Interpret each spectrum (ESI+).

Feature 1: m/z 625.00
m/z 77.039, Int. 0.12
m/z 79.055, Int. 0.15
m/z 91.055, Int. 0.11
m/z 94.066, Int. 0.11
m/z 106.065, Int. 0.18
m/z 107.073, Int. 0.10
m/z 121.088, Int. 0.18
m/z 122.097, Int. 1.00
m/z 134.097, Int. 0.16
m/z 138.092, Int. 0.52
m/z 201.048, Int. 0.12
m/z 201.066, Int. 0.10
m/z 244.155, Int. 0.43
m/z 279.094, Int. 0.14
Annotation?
Reads as inorganic or metal-containing ion. A better scan would help confirm this. Retention 2.0 min.

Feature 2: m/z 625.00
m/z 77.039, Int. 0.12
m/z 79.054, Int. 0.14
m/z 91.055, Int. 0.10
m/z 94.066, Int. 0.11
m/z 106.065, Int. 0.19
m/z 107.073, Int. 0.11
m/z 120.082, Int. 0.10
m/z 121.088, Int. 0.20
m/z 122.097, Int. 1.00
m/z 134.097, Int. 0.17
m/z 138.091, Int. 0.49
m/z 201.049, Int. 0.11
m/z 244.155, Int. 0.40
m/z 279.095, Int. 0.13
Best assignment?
Reads as inorganic or metal-containing ion. A better scan would help confirm this. Retention 2.0 min.

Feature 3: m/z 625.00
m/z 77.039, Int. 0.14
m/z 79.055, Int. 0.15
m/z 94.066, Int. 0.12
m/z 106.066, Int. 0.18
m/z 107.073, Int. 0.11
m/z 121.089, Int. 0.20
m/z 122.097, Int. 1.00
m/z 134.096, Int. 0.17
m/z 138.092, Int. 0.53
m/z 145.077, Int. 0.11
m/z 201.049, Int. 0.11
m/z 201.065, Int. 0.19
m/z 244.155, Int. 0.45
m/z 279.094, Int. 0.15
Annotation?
Reads as inorganic or metal-containing ion. A better scan would help confirm this. Retention 2.0 min.

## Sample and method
Source given for the study: cover crops
Setting: hydroponic
Material: root exudate
Method: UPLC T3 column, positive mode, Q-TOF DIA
Study: CoverCrop RootExudates LCMS/MS DIA
Keywords: cover crops, root exudates
Accession: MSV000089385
